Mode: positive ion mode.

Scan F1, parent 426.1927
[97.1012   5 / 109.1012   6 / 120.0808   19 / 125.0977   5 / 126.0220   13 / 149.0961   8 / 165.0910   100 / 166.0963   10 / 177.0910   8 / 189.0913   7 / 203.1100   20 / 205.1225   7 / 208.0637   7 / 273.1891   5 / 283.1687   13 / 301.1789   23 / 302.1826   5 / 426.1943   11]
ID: C21H32NO6S+; most likely C21H31NO6S as [M+H]+. No structure assigned. Elutes at 204 s.
Fragment ions: 426.1943 precursor; 301.1789 C19H25O3+; 283.1687 C19H23O2+; 273.1891 C15H29O2S+; 208.0637 C7H14NO4S+; 205.1225 C13H17O2+; 203.1100 C10H19O2S+; 189.0913 C12H13O2+; 177.0910 C11H13O2+; 165.0910 C10H13O2+; 149.0961 C10H13O+; 126.0220 C2H8NO3S+; 120.0808 C8H10N+; 109.1012 C8H13+; 97.1012 C7H13+

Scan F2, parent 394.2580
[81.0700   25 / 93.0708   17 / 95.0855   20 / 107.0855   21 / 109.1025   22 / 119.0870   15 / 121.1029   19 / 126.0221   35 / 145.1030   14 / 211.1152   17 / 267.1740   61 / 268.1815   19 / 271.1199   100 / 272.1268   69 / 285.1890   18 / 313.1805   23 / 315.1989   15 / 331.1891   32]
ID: Composition C22H36NO5+; not identified further. A better scan would help confirm this. Much of the strong signal is not assigned to this ion. Elutes at 198 s.

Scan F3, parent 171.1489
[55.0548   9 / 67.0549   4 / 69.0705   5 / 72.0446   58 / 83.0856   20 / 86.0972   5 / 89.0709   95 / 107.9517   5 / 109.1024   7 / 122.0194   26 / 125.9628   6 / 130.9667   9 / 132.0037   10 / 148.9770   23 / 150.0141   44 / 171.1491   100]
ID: Tentatively 3-Cyclohexyl-1,1-dimethylurea, CN(C)C(=O)NC1CCCCC1 (C9H18N2O, [M+H]+). Elutes at 205 s.
Chance of each structure for C9H18N2O [M+H]+: 3-Cyclohexyl-1,1-dimethylurea, CN(C)C(=O)NC1CCCCC1, p=0.62; none of these, p=0.38
Fragment ions: 171.1491 precursor; 89.0709 C3H9N2O+ loss of C6H10; 86.0972 C5H12N+ loss of C4H7NO; 83.0856 C6H11+ loss of C3H8N2O; 72.0446 C3H6NO+ loss of C6H13N; 69.0705 C5H9+; 67.0549 C5H7+; 55.0548 C4H7+

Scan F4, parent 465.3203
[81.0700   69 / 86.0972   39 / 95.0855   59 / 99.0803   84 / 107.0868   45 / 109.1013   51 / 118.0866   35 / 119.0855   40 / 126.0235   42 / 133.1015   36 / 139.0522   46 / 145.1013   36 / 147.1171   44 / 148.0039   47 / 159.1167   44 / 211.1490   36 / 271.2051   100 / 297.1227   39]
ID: Small ions: 159.1167 C12H15+, 147.1171 C11H15+, 145.1013 C11H13+, 133.1015 C10H13+, 119.0855 C9H11+, 118.0866 C5H12NO2+, 109.1013 C8H13+, 95.0855 C7H11+, 86.0972 C5H12N+, 81.0700 C6H9+. Possible markers: 86.0972 (leucine or isoleucine immonium). Elutes at 206 s.

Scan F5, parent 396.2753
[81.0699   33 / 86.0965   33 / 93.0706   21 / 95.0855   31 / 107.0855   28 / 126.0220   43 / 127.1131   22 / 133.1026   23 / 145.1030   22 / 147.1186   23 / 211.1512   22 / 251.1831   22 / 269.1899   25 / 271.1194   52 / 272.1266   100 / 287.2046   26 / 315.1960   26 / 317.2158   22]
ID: Tentative composition C22H38NO5+. A better scan would help confirm this. Much of the strong signal is not assigned to this ion. Elutes at 195 s.

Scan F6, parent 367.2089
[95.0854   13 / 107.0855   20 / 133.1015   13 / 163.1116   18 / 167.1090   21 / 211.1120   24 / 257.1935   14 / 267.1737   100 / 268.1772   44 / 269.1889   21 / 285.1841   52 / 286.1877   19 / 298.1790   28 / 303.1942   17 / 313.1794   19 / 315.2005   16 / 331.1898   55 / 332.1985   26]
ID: Tentative composition C20H31O6+. A better scan would help confirm this. Elutes at 205 s.
Fragment ions: 332.1985 C20H28O4+•; 331.1898 C20H27O4+ loss of 2 H2O; 313.1794 C20H25O3+ loss of 3 H2O; 303.1942 C19H27O3+ loss of CH2O2 + H2O; 298.1790 C16H26O5+•; 285.1841 C19H25O2+ loss of CH6O4; 269.1889 C19H25O+ loss of CH6O5; 267.1737 C19H23O+; 163.1116 C11H15O+; 133.1015 C10H13+; 107.0855 C8H11+; 95.0854 C7H11+

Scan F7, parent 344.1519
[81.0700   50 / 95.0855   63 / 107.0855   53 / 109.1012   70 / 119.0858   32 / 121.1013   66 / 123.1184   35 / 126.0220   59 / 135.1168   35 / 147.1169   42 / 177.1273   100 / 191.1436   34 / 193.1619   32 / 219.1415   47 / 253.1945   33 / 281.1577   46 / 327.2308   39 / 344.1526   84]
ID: Tentative composition C16H26NO5S+. Elutes at 204 s.
Fragment ions: 344.1526 precursor; 219.1415 C11H23O2S+; 191.1436 C13H19O+; 177.1273 C12H17O+; 147.1169 C11H15+; 135.1168 C10H15+; 126.0220 C2H8NO3S+; 121.1013 C9H13+; 119.0858 C9H11+; 109.1012 C8H13+; 107.0855 C8H11+; 95.0855 C7H11+; 81.0700 C6H9+

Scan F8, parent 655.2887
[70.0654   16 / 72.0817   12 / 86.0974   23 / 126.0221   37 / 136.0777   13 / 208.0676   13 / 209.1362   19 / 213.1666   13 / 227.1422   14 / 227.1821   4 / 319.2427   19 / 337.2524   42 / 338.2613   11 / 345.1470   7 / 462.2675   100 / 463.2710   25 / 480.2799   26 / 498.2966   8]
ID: C28H51N2O11S2+; most likely C28H47NO11S2 as [M+NH4]+. No structure assigned. Elutes at 198 s.
Fragment ions: 338.2613 C24H34O+•; 227.1821 C14H27S+; 227.1422 C16H19O+; 213.1666 C13H25S+; 209.1362 C13H21S+; 208.0676 C10H12N2OS+•; 126.0221 C2H8NO3S+; 86.0974 C5H12N+; 72.0817 C4H10N+; 70.0654 C4H8N+

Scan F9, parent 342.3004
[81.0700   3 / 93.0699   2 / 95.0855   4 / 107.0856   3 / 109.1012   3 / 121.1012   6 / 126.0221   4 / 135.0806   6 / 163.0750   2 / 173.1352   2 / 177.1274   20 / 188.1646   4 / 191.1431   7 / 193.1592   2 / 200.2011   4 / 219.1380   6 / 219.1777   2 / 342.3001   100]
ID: Tentative composition C20H40NO3+. Elutes at 196 s.
Fragment ions: 342.3001 precursor; 200.2011 C12H26NO+; 188.1646 C10H22NO2+; 177.1274 C12H17O+; 135.0806 C9H11O+; 121.1012 C9H13+; 109.1012 C8H13+; 107.0856 C8H11+; 95.0855 C7H11+; 93.0699 C7H9+; 81.0700 C6H9+

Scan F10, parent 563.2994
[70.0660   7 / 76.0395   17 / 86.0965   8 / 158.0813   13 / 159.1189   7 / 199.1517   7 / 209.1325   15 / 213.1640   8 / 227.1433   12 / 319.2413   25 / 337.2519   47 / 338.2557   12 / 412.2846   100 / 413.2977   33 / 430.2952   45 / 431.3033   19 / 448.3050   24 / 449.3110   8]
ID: Tentatively CC(CCC(=O)NCC(=O)O)C1CCC2C3C(O)CC4CC(OS(=O)(=O)O)CCC4(C)C3CC(O)C12C or a related isomer (C26H43NO9S, [M+NH4]+). Elutes at 209 s.
Chance of each structure for C26H43NO9S [M+NH4]+: CC(CCC(=O)NCC(=O)O)C1CCC2C3C(O)CC4CC(OS(=O)(=O)O)CCC4(C)C3CC(O)C12C, p=0.27; CC(CCC(=O)NCC(=O)O)C1CCC2C3C(OS(=O)(=O)O)CC4CC(O)CCC4(C)C3CC(O)C12C, p=0.08; none of these, p=0.65
Fragment ions: 431.3033 C23H43O7+; 412.2846 C23H40O6+•; 227.1433 C16H19O+; 213.1640 C16H21+; 199.1517 C12H23S+; 158.0813 C7H12NO3+; 86.0965 C5H12N+; 76.0395 C2H6NO2+; 70.0660 C4H8N+

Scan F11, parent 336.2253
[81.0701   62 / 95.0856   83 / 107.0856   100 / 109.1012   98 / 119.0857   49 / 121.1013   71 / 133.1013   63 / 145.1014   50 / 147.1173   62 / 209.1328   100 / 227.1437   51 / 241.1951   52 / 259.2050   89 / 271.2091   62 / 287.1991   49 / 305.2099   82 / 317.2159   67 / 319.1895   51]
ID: C20H31O4+; most likely C20H30O4 as [M+H]+. No structure assigned. The selected precursor is its M+1 isotope peak. Elutes at 198 s.

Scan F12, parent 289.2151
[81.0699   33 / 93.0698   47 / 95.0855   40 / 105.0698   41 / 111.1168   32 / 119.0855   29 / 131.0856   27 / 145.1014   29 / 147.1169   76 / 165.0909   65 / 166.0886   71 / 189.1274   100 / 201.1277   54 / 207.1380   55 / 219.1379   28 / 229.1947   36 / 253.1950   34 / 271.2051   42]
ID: Mass differences fit H2O to 271.2051, 2 H2O to 253.1950, C2H4O2 to 229.1947. Small ions: 147.1169 C11H15+, 145.1014 C11H13+, 131.0856 C10H11+, 119.0855 C9H11+, 111.1168 C8H15+, 105.0698 C8H9+, 95.0855 C7H11+, 93.0698 C7H9+, 81.0699 C6H9+. Elutes at 202 s.

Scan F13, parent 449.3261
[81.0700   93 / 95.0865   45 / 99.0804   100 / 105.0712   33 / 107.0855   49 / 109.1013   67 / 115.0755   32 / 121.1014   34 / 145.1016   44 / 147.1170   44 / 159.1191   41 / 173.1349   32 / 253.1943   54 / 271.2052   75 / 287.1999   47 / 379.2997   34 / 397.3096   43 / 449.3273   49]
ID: Small ions: 147.1170 C11H15+, 145.1016 C11H13+, 121.1014 C9H13+, 109.1013 C8H13+, 107.0855 C8H11+, 95.0865 C7H11+, 81.0700 C6H9+. Elutes at 201 s.

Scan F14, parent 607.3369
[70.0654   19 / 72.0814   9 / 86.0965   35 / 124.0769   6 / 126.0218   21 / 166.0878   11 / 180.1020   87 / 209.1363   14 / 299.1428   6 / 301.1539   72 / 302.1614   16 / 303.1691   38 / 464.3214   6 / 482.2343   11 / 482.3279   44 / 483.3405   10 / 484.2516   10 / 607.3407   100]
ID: Small ions: 86.0965 C5H12N+, 72.0814 C4H10N+, 70.0654 C4H8N+. Possible markers: 86.0965 (leucine or isoleucine immonium), 70.0654 (proline immonium). Elutes at 203 s.

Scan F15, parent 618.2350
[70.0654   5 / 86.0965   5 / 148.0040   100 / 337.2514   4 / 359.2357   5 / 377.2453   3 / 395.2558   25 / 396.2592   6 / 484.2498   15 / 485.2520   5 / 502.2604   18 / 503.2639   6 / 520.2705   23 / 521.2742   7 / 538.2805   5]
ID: Tentatively 3-Sulfocholyltaurine, CC(CCC(=O)NCCS(=O)(=O)O)C1CCC2C3C(O)CC4CC(OS(=O)(=O)O)CCC4(C)C3CC(O)C12C or a related isomer (C26H45NO10S2, [M+Na]+). Elutes at 199 s.
Chance of each structure for C26H45NO10S2 [M+Na]+: 3-Sulfocholyltaurine, CC(CCC(=O)NCCS(=O)(=O)O)C1CCC2C3C(O)CC4CC(OS(=O)(=O)O)CCC4(C)C3CC(O)C12C, p=0.14; CC(CCC(=O)NCCS(=O)(=O)O)C1CCC2C3C(OS(=O)(=O)O)CC4CC(O)CCC4(C)C3CC(O)C12C, p=0.09; CC(CCC(=O)NCCS(=O)(=O)O)C1CCC2C3C(OS(=O)(=O)O)C(O)C4CC(O)CCC4(C)C3CCC12C, p=0.07; none of these, p=0.70
Fragment ions: 538.2805 C26H45NNaO7S+ loss of SO3; 520.2705 C26H43NNaO6S+ loss of H2O4S; 86.0965 C5H12N+; 70.0654 C4H8N+

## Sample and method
Species: Mus musculus
Acquired on: Q-Exactive
Preparation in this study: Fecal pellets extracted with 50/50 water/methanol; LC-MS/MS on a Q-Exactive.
This injection: time: collection 3; treatment: room air control; medium: high-fat diet; cage: 12; material: feces; latitude and longitude as deposited: 32.84 N, 117.26 W; setting: On counter; genotype: LDLR knockout; dose: 4 weeks; extract: 50/50 water/methanol
Data set: Mouse Fecal Metabolites
